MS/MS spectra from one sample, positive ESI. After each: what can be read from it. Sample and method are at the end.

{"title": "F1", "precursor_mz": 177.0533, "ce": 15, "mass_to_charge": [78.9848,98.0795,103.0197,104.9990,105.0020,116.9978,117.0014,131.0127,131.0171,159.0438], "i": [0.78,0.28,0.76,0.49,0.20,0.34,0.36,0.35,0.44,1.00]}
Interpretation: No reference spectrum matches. No formula scored well. Mass differences fit H2O to 159.0438, C2H6O to 131.0127. It comes off at 0.1 min.

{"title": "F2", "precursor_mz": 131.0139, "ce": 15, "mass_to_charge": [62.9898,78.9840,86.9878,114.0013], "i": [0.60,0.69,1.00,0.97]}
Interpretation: Tentative composition C3H8NaO2S+. Confidence 0.60. It comes off at 0.1 min.
Annotated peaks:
  62.9898: CH3OS+
  78.9840: CH3O2S+
Candidates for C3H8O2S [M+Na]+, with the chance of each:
  3-Mercaptopropane-1,2-diol, OCC(O)CS: 0.38
  none of these: 0.62

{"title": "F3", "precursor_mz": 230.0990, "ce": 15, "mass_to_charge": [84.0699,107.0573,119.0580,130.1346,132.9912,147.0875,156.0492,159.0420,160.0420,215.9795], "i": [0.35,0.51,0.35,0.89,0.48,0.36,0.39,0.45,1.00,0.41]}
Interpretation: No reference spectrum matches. No formula scored well. It comes off at 0.1 min.

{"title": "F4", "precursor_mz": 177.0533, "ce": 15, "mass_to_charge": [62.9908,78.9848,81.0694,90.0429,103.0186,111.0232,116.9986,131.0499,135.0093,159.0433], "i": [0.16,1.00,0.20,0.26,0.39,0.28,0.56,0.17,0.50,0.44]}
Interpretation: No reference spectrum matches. No formula scored well. Mass differences fit H2O to 159.0433. It comes off at 0.1 min.

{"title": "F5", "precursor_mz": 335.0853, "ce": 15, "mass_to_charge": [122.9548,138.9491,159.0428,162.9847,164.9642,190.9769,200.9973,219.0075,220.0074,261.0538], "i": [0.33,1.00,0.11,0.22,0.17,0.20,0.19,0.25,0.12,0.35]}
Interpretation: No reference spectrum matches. No formula scored well. It comes off at 0.0 min.

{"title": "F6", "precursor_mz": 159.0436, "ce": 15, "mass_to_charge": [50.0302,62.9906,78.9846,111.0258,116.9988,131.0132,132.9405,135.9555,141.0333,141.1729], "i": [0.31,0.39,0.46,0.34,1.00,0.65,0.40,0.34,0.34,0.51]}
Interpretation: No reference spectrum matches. No formula scored well. Mass differences fit H2O to 141.0333, C2H4 to 131.0132. It comes off at 0.0 min.

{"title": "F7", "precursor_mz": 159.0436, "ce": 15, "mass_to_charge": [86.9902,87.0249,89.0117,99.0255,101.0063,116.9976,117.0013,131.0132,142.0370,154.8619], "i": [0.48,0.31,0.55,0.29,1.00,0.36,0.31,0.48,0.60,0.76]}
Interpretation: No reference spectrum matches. No formula scored well. Mass differences fit C2H4 to 131.0132, C3H6 to 116.9976. It comes off at 0.1 min.

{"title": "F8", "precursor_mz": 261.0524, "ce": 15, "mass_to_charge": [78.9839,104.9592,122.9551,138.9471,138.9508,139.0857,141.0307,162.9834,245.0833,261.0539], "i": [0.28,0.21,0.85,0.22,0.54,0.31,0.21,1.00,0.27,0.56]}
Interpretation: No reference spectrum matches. No formula scored well. It comes off at 0.1 min.

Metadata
Mass spectrometer: Waters SYNAPT G2-S
